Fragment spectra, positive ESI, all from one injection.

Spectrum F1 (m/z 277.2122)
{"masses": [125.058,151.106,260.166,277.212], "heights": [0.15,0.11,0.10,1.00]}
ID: Ion formula C16H30NaO2+; adduct and structure open. Another ion of the same compound would help confirm this. It comes off at 472 s.

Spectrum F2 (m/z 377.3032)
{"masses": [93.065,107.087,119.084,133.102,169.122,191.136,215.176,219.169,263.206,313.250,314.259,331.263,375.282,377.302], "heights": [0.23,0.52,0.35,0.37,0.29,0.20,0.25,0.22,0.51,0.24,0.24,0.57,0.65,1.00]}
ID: Tentative composition C24H41O3+. Much of the strong signal is not assigned to this ion. It comes off at 472 s.

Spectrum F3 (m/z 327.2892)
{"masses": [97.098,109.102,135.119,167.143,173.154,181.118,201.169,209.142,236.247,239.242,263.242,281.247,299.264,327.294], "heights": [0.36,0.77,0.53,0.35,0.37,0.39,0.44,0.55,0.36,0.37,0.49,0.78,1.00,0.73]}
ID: Neutral losses: C2H6O to 281.247. Small ions: 173.154 C10H21O2+, 109.102 C8H13+. Formula: undetermined. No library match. It comes off at 472 s.

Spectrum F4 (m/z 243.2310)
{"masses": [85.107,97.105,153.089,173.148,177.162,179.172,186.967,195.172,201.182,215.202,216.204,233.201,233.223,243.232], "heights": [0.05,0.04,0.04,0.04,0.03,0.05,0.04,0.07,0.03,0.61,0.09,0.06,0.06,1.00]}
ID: Likely formula C15H30O2 ([M+H]+, ion C15H31O2+). This scan alone may not settle the call. (p = 0.88). It comes off at 473 s.
Chance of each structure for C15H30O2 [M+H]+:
  Methyl tetradecanoate, CCCCCCCCCCCCCC(=O)OC (0.32)
  Ethyl tridecanoate, CCCCCCCCCCCCC(=O)OCC (0.08)
  Isoamyl decanoate, CCCCCCCCCC(=O)OCCC(C)C (0.08)
  Pentyl decanoate, CCCCCCCCCC(=O)OCCCCC (0.05)
  nonyl hexanoate, CCCCCCCCCOC(=O)CCCCC (0.04)
  something else (0.43)
Peak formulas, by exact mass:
  215.202 = C13H27O2+ loss of C2H4
  243.232 = precursor

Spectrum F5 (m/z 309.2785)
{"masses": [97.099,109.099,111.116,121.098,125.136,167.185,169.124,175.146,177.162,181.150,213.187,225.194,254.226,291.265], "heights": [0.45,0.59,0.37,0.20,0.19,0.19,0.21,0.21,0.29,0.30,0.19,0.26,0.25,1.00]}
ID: Ion formula C20H37O2+; adduct and structure open. Much of the strong signal is not assigned to this ion. It comes off at 474 s.

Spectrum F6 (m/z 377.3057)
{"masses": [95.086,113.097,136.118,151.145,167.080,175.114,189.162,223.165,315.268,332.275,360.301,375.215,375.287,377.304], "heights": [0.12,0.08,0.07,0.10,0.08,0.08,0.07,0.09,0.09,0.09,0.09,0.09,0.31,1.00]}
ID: Tentative composition C24H41O3+. This scan alone may not settle the call. It comes off at 474 s.

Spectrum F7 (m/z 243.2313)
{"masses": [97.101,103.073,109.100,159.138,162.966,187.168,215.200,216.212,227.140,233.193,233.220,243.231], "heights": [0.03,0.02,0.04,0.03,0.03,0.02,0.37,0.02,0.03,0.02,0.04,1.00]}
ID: Likely formula C15H30O2 ([M+H]+, ion C15H31O2+). This scan alone may not settle the call. (p = 0.81). It comes off at 475 s.
Chance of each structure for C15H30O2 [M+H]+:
  Methyl tetradecanoate, CCCCCCCCCCCCCC(=O)OC (0.31)
  Ethyl tridecanoate, CCCCCCCCCCCCC(=O)OCC (0.14)
  Pentadecanoic acid, CCCCCCCCCCCCCCC(=O)O (0.04)
  something else (0.51)
Peak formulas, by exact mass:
  97.101 = C7H13+ loss of C8H18O2
  109.100 = C8H13+ loss of C7H18O2
  159.138 = C9H19O2+ loss of C6H12
  187.168 = C11H23O2+ loss of C4H8
  215.200 = C13H27O2+ loss of C2H4
  243.231 = precursor

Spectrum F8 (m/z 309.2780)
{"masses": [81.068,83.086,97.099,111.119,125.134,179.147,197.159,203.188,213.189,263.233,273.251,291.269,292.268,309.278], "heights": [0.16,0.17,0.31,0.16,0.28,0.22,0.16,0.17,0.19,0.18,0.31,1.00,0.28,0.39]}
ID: Ion formula C20H37O2+; adduct and structure open. Much of the strong signal is not assigned to this ion. It comes off at 476 s.

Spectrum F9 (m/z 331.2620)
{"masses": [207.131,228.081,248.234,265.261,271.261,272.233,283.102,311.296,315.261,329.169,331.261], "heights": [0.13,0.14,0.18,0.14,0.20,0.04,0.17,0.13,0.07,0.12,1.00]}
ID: Ion formula C20H36NaO2+; adduct and structure open. Another ion of the same compound would help confirm this. It comes off at 477 s.

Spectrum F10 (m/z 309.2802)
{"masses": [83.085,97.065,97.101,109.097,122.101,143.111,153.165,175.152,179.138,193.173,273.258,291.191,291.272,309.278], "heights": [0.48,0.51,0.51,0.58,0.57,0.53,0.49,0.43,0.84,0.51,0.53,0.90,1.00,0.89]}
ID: Ion formula C20H37O2+; adduct and structure open. This scan alone may not settle the call. Much of the strong signal is not assigned to this ion. It comes off at 478 s.

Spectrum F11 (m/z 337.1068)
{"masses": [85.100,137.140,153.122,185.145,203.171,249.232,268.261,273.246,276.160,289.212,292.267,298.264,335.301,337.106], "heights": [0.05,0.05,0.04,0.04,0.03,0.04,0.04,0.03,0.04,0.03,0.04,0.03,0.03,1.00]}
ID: Tentative composition C18H18NaO5+. This scan alone may not settle the call. It comes off at 478 s.

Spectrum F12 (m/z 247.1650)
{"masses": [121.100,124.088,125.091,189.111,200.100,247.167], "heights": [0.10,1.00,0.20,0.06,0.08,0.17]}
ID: Tentative composition C12H19N6+. This scan alone may not settle the call. (p = 0.89). It comes off at 478 s.
Peak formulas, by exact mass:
  124.088 = C6H10N3+ loss of C6H9N3
  247.167 = precursor

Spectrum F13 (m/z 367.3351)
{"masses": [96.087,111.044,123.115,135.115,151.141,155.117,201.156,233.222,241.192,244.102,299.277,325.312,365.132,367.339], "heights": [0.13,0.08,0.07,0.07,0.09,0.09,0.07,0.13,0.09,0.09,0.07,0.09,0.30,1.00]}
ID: Ion formula C27H43+; adduct and structure open. This scan alone may not settle the call. It comes off at 478 s.

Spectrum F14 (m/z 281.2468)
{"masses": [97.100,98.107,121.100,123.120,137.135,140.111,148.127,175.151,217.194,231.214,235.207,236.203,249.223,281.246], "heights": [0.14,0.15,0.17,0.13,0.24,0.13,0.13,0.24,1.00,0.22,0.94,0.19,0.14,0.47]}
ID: Likely the lipid FA 16:2 ethyl ester (C18H32O2, [M+H]+). It comes off at 479 s.

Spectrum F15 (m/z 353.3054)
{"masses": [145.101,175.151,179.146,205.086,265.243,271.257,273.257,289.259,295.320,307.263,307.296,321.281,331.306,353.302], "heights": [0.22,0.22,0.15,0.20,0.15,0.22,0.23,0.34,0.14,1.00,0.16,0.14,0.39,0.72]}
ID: Tentative composition C22H41O3+. Much of the strong signal is not assigned to this ion. It comes off at 479 s.

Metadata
Sample origin: Homo sapiens
Instrument: maXis
Preparation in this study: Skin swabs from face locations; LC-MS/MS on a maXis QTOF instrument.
Sample metadata: treatment: Colgate facial cleanser; time: day 1, 24 hours after first use; material: facial skin swab
Title: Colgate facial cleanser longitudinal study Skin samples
